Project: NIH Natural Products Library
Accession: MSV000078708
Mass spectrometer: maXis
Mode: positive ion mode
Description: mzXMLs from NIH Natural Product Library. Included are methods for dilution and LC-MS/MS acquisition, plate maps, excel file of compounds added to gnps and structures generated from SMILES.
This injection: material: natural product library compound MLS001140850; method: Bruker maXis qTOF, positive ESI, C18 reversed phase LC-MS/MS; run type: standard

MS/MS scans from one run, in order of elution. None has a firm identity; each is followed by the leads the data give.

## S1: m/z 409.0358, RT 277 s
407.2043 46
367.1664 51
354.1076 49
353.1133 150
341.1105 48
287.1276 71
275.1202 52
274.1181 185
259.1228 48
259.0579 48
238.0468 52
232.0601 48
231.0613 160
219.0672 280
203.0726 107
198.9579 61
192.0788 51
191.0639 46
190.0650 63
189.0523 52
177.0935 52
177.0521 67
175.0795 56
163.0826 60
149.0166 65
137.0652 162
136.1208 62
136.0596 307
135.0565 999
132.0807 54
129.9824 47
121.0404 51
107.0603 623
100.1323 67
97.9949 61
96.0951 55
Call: Candidate ion formulas, none certain: C13H17N2O9S2+ (score 0.17, explains 79%).

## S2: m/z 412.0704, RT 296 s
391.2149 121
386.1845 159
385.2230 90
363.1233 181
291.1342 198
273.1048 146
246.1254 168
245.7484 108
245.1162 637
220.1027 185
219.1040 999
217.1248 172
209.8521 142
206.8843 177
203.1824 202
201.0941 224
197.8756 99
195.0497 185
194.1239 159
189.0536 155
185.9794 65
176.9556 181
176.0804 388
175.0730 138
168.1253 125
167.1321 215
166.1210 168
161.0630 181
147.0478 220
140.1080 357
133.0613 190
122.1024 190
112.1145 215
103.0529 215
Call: Candidate ion formulas, none certain: C12H23NNaO9S2+ (score 0.12, explains 78%).

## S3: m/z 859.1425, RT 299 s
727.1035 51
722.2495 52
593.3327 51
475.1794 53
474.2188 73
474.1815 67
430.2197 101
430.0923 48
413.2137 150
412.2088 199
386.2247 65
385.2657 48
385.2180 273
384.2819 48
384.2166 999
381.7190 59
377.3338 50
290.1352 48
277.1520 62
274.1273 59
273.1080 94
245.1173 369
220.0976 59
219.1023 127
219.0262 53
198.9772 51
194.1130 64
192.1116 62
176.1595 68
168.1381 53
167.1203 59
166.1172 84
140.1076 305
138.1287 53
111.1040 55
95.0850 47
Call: Low-mass fragments fit 167.1203 C9H15N2O+, 138.1287 C9H16N+.

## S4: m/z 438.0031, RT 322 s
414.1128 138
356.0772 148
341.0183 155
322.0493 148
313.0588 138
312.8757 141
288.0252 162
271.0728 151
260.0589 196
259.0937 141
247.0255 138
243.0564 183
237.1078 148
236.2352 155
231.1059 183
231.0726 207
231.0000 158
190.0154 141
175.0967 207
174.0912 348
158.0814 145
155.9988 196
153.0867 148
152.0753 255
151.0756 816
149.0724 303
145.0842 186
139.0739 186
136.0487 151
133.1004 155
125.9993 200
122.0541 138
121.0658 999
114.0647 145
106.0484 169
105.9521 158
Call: Low-mass fragments fit 114.0647 C4H8N3O+, 106.0484 C3H8NO3+.

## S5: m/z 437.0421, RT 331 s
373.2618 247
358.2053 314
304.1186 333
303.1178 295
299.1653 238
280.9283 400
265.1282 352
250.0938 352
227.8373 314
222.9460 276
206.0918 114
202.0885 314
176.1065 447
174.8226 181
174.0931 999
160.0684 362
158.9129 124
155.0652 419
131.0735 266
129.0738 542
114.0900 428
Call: Candidate ion formulas, none certain: C13H19N4O7P2S+ (score 0.11, explains 71%).

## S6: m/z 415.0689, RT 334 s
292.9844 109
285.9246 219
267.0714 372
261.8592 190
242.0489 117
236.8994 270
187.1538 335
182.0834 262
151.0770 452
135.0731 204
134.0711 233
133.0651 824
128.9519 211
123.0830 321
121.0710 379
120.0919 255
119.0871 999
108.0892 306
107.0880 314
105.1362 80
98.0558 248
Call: Best ion formula, uncertain: C23H21Cl2OS+. This scan alone may not settle the call. Some main peaks are unassigned, so the spectrum may be mixed.

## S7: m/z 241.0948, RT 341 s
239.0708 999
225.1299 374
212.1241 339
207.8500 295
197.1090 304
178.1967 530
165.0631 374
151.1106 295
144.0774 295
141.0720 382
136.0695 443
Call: Best ion formula, uncertain: C14H13N2O2+. This scan alone may not settle the call. Some main peaks are unassigned, so the spectrum may be mixed.

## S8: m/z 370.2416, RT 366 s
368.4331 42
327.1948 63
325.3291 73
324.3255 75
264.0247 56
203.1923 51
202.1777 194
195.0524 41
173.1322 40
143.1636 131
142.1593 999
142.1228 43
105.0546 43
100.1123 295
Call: Low-mass fragments fit 142.1593 C9H20N+, 100.1123 C6H14N+.

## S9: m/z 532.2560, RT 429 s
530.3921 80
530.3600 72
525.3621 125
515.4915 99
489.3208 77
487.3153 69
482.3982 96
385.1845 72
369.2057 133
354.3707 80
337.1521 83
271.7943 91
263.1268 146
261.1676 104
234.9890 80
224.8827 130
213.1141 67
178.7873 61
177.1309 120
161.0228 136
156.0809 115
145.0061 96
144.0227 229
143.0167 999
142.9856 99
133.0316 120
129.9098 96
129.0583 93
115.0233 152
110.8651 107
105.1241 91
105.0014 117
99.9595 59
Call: Candidate ion formulas, none certain: C25H42NO9S+ (score 0.10, explains 70%).

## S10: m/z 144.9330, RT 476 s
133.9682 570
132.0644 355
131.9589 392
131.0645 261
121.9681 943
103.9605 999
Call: Likely inorganic or metal-containing ion. Estimated probability 0.80.

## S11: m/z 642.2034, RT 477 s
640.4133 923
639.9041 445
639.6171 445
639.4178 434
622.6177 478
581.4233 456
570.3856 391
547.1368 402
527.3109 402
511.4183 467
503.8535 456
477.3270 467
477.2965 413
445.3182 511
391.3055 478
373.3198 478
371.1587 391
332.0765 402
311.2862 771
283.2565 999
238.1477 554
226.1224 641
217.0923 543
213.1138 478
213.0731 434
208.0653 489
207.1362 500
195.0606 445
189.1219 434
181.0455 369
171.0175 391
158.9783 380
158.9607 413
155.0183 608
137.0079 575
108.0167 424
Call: Best ion formula, uncertain: C28H36NO16+. This scan alone may not settle the call. Some main peaks are unassigned, so the spectrum may be mixed.

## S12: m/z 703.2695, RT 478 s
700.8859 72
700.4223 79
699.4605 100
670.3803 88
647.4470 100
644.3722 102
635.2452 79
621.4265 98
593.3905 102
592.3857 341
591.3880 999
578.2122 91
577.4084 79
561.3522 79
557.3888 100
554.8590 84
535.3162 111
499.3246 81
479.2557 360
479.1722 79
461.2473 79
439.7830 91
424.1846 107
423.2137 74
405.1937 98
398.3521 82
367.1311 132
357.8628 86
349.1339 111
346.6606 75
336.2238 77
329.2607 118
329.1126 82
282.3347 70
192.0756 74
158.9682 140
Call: No confident match or formula.

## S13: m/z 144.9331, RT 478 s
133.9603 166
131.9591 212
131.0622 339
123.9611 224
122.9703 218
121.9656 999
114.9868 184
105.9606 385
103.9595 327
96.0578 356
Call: Likely inorganic or metal-containing ion. Estimated probability 0.80.

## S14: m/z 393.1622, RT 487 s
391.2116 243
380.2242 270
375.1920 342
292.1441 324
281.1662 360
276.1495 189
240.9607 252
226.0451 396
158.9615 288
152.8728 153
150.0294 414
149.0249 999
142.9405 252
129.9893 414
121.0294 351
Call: Best ion formula, uncertain: C19H25N2O7+. This scan alone may not settle the call. Estimated probability 0.72.
Fragment ions: 281.1662 C18H21N2O+ | 149.0249 C8H5O3+ | 121.0294 C7H5O2+
Chance of each structure for C19H24N2O7 [M+H]+: O=C(OCCN1CCOCC1)C1CC(O)CN1C(=O)c1ccc2c(c1)OCO2: 0.29 | not listed: 0.71

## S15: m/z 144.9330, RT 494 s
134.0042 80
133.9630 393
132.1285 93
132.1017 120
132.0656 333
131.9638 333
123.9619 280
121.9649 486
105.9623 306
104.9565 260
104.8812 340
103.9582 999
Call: Likely inorganic or metal-containing ion. Estimated probability 0.80.
